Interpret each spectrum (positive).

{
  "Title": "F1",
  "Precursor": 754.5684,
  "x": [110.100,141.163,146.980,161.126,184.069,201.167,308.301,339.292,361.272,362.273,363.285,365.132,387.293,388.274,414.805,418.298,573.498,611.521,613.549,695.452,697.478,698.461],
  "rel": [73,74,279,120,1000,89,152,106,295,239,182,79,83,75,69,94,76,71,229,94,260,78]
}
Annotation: Mass differences fit C2H8NO4P to 613.549. Low-mass fragments fit 141.163 C10H21+. No confident formula. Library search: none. Observed at 508 s.

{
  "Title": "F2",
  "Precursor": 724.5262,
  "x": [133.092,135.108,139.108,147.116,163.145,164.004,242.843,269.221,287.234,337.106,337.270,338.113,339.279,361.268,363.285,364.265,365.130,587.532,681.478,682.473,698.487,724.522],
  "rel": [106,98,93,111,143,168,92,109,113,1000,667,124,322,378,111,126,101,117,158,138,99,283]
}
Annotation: Best ion formula, uncertain: C39H76NNaO7P+. Another ion of the same compound would help confirm this. Observed at 588 s.

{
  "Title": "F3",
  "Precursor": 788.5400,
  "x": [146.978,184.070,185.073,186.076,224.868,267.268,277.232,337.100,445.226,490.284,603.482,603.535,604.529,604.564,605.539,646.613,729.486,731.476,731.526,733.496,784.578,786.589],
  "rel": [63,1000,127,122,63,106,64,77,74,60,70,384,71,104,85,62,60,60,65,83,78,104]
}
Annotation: Ion formula C42H79NO10P+; adduct and structure open. Observed at 495 s.

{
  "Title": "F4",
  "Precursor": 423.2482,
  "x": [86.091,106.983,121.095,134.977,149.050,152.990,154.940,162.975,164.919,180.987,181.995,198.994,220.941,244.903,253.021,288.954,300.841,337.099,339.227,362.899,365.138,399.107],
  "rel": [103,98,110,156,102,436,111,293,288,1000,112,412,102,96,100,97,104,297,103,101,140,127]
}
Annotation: Best ion formula, uncertain: C20H40O7P+. Some main peaks are unassigned, so the spectrum may be mixed. Observed at 378 s.

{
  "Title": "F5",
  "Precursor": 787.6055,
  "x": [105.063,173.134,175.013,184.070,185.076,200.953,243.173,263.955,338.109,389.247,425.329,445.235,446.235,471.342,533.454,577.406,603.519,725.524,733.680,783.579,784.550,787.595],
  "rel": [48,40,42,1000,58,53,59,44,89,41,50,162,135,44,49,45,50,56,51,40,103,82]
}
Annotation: Best ion formula, uncertain: C44H85NO8P+. What was isolated is the M+1 isotope of that ion. Observed at 640 s.

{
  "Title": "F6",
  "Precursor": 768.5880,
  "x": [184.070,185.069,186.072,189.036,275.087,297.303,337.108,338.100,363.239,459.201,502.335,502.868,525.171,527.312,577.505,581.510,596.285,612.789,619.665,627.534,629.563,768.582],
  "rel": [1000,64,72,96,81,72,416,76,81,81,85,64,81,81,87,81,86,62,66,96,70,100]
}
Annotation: Best ion formula, uncertain: C44H83NO7P+. Observed at 443 s.

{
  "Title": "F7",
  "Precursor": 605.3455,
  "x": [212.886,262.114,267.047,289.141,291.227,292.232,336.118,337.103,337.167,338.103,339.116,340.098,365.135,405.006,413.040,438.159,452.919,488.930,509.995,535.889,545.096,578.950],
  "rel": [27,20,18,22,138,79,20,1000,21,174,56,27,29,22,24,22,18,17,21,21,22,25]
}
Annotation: No confident formula. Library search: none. Observed at 430 s.

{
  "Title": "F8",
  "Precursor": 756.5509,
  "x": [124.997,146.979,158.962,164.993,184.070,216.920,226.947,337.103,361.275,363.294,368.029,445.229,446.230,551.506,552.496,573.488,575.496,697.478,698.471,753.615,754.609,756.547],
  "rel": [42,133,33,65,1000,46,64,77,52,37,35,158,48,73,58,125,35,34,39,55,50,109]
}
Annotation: Ion formula C42H79NO8P+; adduct and structure open. Observed at 638 s.

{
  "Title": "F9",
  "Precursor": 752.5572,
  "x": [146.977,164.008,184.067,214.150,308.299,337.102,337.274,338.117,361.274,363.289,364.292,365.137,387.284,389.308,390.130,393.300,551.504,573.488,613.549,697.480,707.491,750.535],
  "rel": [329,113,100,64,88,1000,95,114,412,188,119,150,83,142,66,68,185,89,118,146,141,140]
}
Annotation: Best ion formula, uncertain: C43H79NO7P+. Observed at 602 s.

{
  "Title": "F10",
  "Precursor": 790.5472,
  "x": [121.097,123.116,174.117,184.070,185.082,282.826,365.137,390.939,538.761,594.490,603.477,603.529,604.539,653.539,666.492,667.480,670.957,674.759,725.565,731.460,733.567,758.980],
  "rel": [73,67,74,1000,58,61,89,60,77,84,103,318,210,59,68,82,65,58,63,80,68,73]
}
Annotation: Low-mass fragments fit 123.116 C9H15+, 121.097 C4H13N2O2+. No confident formula. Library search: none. Observed at 478 s.

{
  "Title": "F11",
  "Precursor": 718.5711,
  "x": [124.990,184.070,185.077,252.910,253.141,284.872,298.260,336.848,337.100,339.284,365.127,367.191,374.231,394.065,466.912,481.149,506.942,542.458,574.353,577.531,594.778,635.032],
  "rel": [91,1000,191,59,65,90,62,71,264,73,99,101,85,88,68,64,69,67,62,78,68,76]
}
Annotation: Best ion formula, uncertain: C40H81NO7P+. Observed at 446 s.

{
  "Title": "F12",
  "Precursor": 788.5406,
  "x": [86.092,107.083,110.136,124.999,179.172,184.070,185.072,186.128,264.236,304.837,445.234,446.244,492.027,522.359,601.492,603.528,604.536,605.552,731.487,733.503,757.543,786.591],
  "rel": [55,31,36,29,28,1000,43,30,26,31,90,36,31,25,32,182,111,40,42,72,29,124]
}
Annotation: Best ion formula, uncertain: C42H79NO10P+. This spectrum alone may not be enough to confirm it. Observed at 528 s.

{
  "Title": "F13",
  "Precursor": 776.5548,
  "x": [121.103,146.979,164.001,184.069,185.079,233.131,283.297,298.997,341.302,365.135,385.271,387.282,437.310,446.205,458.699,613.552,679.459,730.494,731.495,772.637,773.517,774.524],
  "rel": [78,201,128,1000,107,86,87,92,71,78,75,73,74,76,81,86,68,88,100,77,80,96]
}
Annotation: Best ion formula, uncertain: C45H79NO7P+. Observed at 519 s.

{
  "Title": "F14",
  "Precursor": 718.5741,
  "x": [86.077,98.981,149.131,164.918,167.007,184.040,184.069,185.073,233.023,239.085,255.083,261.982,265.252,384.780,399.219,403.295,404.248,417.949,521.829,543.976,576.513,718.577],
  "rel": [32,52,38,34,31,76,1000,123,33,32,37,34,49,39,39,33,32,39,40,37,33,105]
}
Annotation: Ion formula C40H81NO7P+; adduct and structure open. Observed at 470 s.

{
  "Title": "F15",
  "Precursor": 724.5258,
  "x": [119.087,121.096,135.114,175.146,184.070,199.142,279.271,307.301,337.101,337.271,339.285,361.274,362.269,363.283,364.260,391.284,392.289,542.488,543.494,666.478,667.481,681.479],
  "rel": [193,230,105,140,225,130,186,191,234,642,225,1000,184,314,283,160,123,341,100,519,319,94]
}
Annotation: Ion formula C41H75NO7P+; adduct and structure open. This scan alone may not settle the call. Observed at 494 s.

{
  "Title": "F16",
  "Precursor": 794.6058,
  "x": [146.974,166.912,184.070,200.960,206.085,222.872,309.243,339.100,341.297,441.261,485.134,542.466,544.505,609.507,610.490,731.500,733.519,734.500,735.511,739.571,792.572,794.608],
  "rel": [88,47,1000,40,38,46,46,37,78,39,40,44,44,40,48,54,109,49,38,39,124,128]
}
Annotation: Best ion formula, uncertain: C46H85NO7P+. This scan alone may not settle the call. Observed at 501 s.

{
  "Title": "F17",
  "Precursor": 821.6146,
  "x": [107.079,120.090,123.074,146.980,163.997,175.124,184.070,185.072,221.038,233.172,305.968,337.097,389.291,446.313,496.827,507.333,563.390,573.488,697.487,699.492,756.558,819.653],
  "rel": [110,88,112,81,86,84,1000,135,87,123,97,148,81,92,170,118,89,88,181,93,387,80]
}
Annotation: Best ion formula, uncertain: C47H86N2O7P+. Observed at 562 s.

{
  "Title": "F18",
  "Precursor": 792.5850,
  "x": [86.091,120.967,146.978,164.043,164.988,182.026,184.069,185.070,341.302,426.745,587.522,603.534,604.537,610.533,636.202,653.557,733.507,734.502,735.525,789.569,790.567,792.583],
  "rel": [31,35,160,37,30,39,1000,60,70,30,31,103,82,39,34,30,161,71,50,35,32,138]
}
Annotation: Best ion formula, uncertain: C46H83NO7P+. This scan alone may not settle the call. Observed at 543 s.

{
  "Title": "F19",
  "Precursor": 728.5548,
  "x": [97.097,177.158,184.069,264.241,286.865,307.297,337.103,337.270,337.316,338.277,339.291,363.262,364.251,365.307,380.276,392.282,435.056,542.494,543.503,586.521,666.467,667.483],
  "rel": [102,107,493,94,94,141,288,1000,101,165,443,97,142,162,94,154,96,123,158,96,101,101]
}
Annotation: No confident formula. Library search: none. Observed at 458 s.

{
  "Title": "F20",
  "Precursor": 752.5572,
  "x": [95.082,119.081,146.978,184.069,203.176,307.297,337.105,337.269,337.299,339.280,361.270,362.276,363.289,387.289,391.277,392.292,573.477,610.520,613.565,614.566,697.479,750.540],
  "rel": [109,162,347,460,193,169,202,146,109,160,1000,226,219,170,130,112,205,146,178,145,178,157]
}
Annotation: Low-mass fragments fit 119.081 C4H11N2O2+. No confident formula. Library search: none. Observed at 521 s.

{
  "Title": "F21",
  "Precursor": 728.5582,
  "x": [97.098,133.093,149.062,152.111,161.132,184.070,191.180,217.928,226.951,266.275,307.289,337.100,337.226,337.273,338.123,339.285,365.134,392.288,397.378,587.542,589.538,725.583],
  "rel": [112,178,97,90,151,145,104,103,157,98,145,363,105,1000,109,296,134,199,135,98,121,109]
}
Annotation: Ion formula C41H79NO7P+; adduct and structure open. Observed at 616 s.

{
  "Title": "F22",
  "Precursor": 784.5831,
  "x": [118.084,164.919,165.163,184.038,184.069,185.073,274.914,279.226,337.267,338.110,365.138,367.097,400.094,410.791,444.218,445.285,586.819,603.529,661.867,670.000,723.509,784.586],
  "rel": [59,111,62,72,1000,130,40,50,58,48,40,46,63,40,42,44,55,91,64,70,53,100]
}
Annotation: Ion formula C44H83NO8P+; adduct and structure open. Observed at 455 s.

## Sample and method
Acquired on: maXis
Study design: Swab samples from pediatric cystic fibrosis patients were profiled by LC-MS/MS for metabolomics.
Run type: pooled QC
Method: maXis LC-MS/MS
Title: Pediatric CF samples
Accession: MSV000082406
